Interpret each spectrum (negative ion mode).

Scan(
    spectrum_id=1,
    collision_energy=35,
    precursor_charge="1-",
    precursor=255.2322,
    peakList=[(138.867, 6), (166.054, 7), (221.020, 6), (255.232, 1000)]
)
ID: Composition C16H31O2-; not identified further. tR 24.3 min.

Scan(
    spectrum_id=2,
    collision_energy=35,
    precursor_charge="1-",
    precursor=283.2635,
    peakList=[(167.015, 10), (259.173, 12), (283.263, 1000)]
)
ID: Composition C18H35O2-; not identified further. A better scan would help confirm this. tR 24.4 min.

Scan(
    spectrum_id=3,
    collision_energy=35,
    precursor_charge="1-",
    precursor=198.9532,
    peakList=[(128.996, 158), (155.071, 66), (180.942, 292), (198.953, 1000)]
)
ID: Likely inorganic or metal-containing ion. A better scan would help confirm this. tR 24.5 min.

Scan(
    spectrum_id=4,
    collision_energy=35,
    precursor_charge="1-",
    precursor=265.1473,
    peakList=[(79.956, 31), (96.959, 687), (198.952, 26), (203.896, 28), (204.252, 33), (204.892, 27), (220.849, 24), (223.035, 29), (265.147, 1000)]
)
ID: Ion formula probably C12H25O4S-. tR 24.5 min.

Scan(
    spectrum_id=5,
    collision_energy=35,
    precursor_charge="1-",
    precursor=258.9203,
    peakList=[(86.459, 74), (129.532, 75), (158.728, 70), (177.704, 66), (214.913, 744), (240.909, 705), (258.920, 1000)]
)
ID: Likely inorganic or metal-containing ion. tR 24.6 min.

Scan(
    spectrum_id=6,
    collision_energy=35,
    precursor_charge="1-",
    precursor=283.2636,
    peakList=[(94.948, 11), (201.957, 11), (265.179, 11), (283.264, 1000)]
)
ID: Composition C18H35O2-; not identified further. tR 24.8 min.

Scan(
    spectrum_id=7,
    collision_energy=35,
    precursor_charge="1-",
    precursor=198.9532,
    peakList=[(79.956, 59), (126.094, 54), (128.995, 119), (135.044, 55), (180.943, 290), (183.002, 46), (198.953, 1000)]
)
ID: Likely inorganic or metal-containing ion. A better scan would help confirm this. tR 24.8 min.

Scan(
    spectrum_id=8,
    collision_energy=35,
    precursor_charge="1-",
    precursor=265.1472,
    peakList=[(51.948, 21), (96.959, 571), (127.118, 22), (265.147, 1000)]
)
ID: Ion formula probably C12H25O4S-. tR 25.0 min.

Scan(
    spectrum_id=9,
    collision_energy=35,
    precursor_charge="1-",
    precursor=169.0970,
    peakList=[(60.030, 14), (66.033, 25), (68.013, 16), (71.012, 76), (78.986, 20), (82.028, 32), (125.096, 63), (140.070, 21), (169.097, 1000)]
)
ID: Composition C8H13N2O2-; not identified further. A better scan would help confirm this. tR 25.0 min.

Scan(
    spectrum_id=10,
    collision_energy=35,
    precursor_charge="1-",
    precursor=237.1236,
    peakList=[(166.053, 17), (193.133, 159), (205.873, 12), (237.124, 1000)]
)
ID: Composition C12H17N2O3-; not identified further. A better scan would help confirm this. tR 25.0 min.

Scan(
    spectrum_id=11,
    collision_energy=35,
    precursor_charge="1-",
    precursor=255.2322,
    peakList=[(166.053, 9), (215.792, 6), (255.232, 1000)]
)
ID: Composition C16H31O2-; not identified further. A better scan would help confirm this. tR 25.1 min.

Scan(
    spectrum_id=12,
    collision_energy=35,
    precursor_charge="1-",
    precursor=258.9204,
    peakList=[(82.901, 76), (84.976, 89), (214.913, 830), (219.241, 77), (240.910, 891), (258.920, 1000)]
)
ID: Likely inorganic or metal-containing ion. tR 25.1 min.

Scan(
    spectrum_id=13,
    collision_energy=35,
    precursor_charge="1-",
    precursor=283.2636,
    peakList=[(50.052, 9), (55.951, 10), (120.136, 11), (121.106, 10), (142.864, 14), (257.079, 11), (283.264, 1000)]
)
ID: Ion formula probably C18H35O2-. tR 25.2 min.

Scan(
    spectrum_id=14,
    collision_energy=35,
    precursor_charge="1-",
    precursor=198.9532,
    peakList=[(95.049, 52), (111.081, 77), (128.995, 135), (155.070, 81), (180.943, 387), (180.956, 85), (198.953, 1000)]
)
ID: Likely inorganic or metal-containing ion. A better scan would help confirm this. tR 25.3 min.

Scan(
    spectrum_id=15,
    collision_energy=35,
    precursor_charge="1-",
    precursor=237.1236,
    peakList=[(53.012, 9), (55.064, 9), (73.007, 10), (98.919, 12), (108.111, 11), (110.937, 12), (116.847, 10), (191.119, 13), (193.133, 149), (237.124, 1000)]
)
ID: Ion formula probably C12H17N2O3-. A better scan would help confirm this. tR 25.4 min.

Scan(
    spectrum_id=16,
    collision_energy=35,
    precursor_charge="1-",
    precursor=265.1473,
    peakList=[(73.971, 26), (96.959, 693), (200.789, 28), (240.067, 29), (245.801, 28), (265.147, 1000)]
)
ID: C12H25O4S-; most likely C12H26O4S as [M-H]-. No structure assigned. tR 25.4 min.

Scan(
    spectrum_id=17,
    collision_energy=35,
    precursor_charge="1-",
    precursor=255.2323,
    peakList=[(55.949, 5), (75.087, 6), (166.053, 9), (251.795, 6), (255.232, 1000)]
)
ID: Composition C16H31O2-; not identified further. tR 25.5 min.

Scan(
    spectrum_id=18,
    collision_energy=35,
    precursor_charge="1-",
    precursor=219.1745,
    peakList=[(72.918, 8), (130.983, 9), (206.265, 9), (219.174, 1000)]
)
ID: Ion formula probably C15H23O-. tR 25.5 min.

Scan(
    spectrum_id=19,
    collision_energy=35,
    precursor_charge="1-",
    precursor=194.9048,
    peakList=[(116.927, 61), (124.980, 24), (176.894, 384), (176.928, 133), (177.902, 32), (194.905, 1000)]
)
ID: Likely inorganic or metal-containing ion. tR 25.5 min.

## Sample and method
Species: Mus musculus
Instrument: Thermo Q Exactive Orbitrap
Study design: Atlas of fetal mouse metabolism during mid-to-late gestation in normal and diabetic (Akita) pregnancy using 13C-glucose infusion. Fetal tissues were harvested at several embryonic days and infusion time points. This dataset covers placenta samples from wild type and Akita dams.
Run details: material: placenta; genotype: wild type; method: HILIC, polarity switching, 13C-glucose tracing; chromatography: HILIC; SeQuant ZIC-HILIC (150 x 2.1mm,5um)
Study: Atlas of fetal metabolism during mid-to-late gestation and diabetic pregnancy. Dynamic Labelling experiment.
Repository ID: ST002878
